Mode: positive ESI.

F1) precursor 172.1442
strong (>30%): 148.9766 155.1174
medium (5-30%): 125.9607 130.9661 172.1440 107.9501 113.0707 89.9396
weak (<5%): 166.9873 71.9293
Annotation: Ion formula C8H18N3O+; adduct and structure open. Some main peaks are unassigned, so the spectrum may be mixed. RT = 1.6 min

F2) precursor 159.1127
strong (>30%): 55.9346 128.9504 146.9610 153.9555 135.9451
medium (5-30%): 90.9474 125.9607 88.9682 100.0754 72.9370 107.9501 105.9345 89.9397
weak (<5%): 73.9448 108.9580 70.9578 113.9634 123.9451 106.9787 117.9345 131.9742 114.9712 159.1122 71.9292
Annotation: Best ion formula, uncertain: C7H15N2O2+. The call may need more than this one scan. Some main peaks are unassigned, so the spectrum may be mixed. RT = 1.7 min

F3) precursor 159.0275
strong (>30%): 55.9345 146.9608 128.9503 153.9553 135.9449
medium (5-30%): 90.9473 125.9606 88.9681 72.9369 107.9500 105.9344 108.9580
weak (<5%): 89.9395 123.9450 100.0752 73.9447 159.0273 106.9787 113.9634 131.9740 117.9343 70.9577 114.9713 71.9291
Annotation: Reads as inorganic or metal-containing ion. RT = 1.4 min

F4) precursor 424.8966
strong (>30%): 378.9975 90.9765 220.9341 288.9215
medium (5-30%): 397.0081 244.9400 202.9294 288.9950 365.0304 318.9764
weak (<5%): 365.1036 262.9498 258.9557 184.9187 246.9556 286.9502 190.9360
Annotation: Reads as inorganic or metal-containing ion. RT = 1.0 min

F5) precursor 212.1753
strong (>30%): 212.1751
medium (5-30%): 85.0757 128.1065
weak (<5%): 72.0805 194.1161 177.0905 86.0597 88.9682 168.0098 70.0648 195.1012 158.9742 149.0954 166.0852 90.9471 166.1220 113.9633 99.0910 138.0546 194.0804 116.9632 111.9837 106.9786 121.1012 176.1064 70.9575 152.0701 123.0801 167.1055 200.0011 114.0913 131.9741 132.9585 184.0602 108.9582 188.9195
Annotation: Best ion formula, uncertain: C11H22N3O+. This ion alone may not settle the call. RT = 2.1 min.
Peak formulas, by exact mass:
212.1751 C11H22N3O+ (precursor)
166.1220 C10H16NO+ loss of CH6N2
128.1065 C7H14NO+ loss of C4H8N2
123.0801 C8H11O+ loss of C3H11N3
121.1012 C9H13+ loss of C2H9N3O
114.0913 C6H12NO+ loss of C5H10N2
99.0910 C5H11N2+
86.0597 C4H8NO+
85.0757 C4H9N2+
72.0805 C4H10N+
70.0648 C4H8N+

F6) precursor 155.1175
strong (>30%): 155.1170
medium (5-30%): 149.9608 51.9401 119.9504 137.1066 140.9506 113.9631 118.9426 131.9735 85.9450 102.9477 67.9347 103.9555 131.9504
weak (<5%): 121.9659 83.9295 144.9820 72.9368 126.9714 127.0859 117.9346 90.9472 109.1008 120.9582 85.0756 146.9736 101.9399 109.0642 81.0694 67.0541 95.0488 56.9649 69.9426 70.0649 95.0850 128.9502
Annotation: C8H15N2O+; most likely C8H14N2O as [M+H]+. No structure assigned. RT = 2.0 min

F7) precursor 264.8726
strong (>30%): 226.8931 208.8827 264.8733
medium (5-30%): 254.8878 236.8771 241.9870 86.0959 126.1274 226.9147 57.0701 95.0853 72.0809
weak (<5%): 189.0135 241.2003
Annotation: Reads as inorganic or metal-containing ion. RT = 0.1 min

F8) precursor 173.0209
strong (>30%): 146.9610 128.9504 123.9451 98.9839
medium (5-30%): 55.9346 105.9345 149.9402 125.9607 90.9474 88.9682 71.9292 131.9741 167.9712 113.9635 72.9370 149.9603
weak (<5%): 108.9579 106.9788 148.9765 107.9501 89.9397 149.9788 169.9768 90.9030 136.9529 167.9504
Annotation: C3H10O6P+; most likely C3H9O6P as [M+H]+. No structure assigned. Some main peaks are unassigned, so the spectrum may be mixed. RT = 1.3 min

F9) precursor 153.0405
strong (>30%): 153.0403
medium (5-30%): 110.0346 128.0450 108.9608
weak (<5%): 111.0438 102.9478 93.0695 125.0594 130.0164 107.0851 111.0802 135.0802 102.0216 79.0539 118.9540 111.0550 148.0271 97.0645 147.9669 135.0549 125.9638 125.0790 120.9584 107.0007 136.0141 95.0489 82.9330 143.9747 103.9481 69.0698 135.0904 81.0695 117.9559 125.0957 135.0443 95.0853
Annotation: C5H5N4O2+; most likely C5H4N4O2 as [M+H]+. No structure assigned. RT = 1.5 min

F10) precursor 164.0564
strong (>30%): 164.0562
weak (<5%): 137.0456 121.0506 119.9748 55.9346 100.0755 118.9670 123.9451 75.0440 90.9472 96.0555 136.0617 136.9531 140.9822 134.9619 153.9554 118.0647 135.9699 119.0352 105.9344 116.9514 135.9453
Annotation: Tentatively Pterin, Nc1nc(O)c2nccnc2n1 or a related isomer (C6H5N5O, [M+H]+). RT = 1.5 min

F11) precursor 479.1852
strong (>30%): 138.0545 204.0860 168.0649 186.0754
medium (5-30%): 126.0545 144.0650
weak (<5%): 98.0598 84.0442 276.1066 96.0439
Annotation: [M+H-H2O]+ of C19H32N2O13; probably (NAG)(NAM)-None, CC(=O)NC1C(OC2C(CO)OC(O)C(NC(C)=O)C2OC(C)C(=O)O)OC(CO)C(O)C1O or a near isomer. RT = 2.3 min.
Possible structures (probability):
(NAG)(NAM)-None, CC(=O)NC1C(OC2C(CO)OC(O)C(NC(C)=O)C2OC(C)C(=O)O)OC(CO)C(O)C1O as [M+H-H2O]+ (0.48)
(NAG)(anNAM)-None, CC(=O)NC1C(OC2C3COC(O3)C(NC(C)=O)C2OC(C)C(=O)O)OC(CO)C(O)C1O as [M+H]+ (0.07)
beta-MurNAc-(1->4)-GlcpNAc, CC(=O)NC1C(O)OC(CO)C(OC2OC(CO)C(O)C(OC(C)C(=O)O)C2NC(C)=O)C1O as [M+H-H2O]+ (0.07)
CC(=O)NC1C(OC(=O)C(C)OC2C(O)C(CO)OC(O)C2NC(C)=O)OC(CO)C(O)C1O as [M+H-H2O]+ (0.03)
none of these (0.35)
Peak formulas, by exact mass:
204.0860 C8H14NO5+
186.0754 C8H12NO4+
168.0649 C8H10NO3+
144.0650 C6H10NO3+
138.0545 C7H8NO2+
126.0545 C6H8NO2+
98.0598 C5H8NO+

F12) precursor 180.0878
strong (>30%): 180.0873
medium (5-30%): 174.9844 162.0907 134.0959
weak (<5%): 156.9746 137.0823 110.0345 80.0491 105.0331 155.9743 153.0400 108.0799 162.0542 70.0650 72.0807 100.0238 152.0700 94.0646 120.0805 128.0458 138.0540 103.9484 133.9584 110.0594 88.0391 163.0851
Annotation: Best ion formula, uncertain: C7H10N5O+. The call may need more than this one scan. RT = 1.9 min

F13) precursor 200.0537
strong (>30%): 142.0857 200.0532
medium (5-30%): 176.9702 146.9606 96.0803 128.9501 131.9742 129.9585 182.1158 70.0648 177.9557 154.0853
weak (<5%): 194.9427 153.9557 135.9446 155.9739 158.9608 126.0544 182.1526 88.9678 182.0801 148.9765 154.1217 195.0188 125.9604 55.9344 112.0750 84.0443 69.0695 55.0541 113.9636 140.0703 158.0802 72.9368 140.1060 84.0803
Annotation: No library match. No formula scored well. By mass alone: 96.0803 C6H10N+, 70.0648 C4H8N+. RT = 2.0 min

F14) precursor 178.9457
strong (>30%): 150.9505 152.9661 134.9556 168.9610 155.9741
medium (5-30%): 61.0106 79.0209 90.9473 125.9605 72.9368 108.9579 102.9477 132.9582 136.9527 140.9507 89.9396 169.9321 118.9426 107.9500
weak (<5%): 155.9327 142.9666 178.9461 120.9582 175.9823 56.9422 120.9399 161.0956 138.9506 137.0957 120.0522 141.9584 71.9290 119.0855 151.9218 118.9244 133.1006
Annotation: Reads as inorganic or metal-containing ion. RT = 1.2 min

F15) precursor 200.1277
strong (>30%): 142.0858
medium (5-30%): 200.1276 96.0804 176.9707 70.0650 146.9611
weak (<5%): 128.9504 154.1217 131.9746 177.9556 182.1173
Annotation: Tentatively CC(=O)CC(C)N1CCCC1C(=O)O (C10H17NO3, [M+H]+). RT = 2.1 min.
Possible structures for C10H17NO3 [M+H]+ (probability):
CC(=O)CC(C)N1CCCC1C(=O)O (0.64)
CC(=O)CC1CCCC(C(=O)O)N1C (in silico) (0.03)
none of these (0.33)
Peak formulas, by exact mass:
200.1276 C10H18NO3+ (precursor)
154.1217 C9H16NO+ loss of CH2O2
142.0858 C7H12NO2+ loss of C3H6O
96.0804 C6H10N+
70.0650 C4H8N+

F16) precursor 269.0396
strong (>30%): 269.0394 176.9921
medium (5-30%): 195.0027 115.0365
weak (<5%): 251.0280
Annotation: Tentatively glycero-3-phospho-(1'-glycerol), O=P(O)(OCC(O)CO)OCC(O)CO (C6H15O8P, [M+Na]+). RT = 1.0 min.
Possible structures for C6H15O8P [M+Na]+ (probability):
glycero-3-phospho-(1'-glycerol), O=P(O)(OCC(O)CO)OCC(O)CO (0.51)
bis(1,3-dihydroxypropan-2-yl) hydrogen phosphate, O=P(O)(OC(CO)CO)OC(CO)CO (0.07)
O=P(O)(OCC(O)CO)OC(CO)CO (0.04)
none of these (0.38)
Peak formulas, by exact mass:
269.0394 C6H15NaO8P+ (precursor)
251.0280 C6H13NaO7P+ loss of H2O
195.0027 C3H9NaO6P+ loss of C3H6O2
176.9921 C3H7NaO5P+ loss of C3H8O3
115.0365 C3H8NaO3+

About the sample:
Source given for the study: environmental samples
This injection: material: algae extract; extract: PPL solid-phase extraction; method: laboratory 16
Study: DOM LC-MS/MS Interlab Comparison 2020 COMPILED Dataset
